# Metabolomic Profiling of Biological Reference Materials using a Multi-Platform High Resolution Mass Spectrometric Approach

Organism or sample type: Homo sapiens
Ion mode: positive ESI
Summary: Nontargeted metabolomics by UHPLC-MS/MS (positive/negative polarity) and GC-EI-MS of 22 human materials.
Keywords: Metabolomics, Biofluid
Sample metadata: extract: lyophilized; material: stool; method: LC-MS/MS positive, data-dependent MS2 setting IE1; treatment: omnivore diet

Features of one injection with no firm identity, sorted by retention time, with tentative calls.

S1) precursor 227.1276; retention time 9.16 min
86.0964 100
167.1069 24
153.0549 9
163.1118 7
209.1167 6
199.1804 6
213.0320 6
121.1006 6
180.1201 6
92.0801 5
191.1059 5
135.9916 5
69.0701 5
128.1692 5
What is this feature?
Precursor loses C2H4O2 to 167.1069. Fragments with one fitting formula: 167.1069 C10H15O2+, 163.1118 C11H15O+, 153.0549 C8H9O3+, 121.1006 C9H13+, 86.0964 C5H12N+. Possible markers: 86.0964 (leucine or isoleucine immonium). Formula: undetermined. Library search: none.

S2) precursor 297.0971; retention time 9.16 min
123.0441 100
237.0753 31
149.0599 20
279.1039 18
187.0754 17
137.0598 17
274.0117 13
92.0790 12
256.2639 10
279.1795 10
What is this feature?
Precursor loses C2H4O2 to 237.0753. Ranked ion formulas (unconfirmed): C14H17O7+ (score 0.59, explains 62%). The first would be C14H16O7 as [M+H]+. Assuming C14H17O7+: assigned ions: 237.0753 C12H13O5+, 187.0754 C12H11O2+, 149.0599 C9H9O2+, 137.0598 C8H9O2+, 123.0441 C7H7O2+. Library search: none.

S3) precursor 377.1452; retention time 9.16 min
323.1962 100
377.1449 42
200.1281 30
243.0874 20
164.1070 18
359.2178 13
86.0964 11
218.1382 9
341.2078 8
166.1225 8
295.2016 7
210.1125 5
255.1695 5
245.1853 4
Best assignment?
Tentative composition C17H21N4O6+.

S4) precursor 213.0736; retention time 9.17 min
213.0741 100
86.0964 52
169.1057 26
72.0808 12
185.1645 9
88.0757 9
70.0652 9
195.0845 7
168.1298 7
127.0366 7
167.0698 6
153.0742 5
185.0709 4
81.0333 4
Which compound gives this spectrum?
Fragments with one fitting formula: 81.0333 C5H5O+, 70.0652 C4H8N+. Possible markers: 70.0652 (proline immonium). Formula: undetermined. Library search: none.

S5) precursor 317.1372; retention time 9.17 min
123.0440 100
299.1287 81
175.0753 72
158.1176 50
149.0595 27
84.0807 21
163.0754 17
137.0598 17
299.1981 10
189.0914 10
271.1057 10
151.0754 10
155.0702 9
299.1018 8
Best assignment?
Fragments with one fitting formula: 158.1176 C8H16NO2+, 155.0702 C8H11O3+, 151.0754 C9H11O2+, 137.0598 C8H9O2+, 123.0440 C7H7O2+, 84.0807 C5H10N+. Possible markers: 84.0807 (lysine or pipecolate immonium). Formula: undetermined. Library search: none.

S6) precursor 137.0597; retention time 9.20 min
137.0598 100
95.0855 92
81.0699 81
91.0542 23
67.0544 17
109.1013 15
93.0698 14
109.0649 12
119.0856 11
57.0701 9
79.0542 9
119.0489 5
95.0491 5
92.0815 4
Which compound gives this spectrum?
Composition C8H9O2+; not identified further.
Annotated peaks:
67.0544 C5H7+ (C3H2O2 lost)
79.0542 C6H7+ (C2H2O2 lost)
81.0699 C6H9+ (C2O2 lost)
91.0542 C7H7+ (CH2O2 lost)
93.0698 C7H9+ (CO2 lost)
95.0491 C6H7O+ (C2H2O lost)
109.0649 C7H9O+ (CO lost)
119.0489 C8H7O+ (H2O lost)
137.0598 C8H9O2+ precursor

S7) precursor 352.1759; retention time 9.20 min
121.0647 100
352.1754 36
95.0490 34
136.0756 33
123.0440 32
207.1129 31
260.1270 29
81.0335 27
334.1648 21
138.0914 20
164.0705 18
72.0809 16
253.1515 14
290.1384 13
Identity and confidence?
Tentative composition C18H26NO6+.
Annotated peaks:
72.0809 C4H10N+
81.0335 C5H5O+
95.0490 C6H7O+
121.0647 C8H9O+
123.0440 C7H7O2+
136.0756 C8H10NO+
138.0914 C8H12NO+
164.0705 C9H10NO2+
290.1384 C16H20NO4+ (C2H6O2 lost)
334.1648 C18H24NO5+ (H2O lost)
352.1754 C18H26NO6+ precursor

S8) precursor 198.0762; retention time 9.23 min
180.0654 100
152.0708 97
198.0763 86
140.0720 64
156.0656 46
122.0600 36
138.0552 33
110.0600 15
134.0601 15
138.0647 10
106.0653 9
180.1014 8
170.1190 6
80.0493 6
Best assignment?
Composition C9H12NO4+; not identified further. This scan alone may not settle the call.
Annotated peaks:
80.0493 C5H6N+
106.0653 C7H8N+ (C2H4O4 lost)
110.0600 C6H8NO+ (C3H4O3 lost)
122.0600 C7H8NO+ (C2H4O3 lost)
134.0601 C8H8NO+ (CH2O2 + H2O lost)
138.0552 C7H8NO2+ (C2H4O2 lost)
152.0708 C8H10NO2+ (CH2O2 lost)
156.0656 C7H10NO3+ (C2H2O lost)
180.0654 C9H10NO3+ (H2O lost)
198.0763 C9H12NO4+ precursor
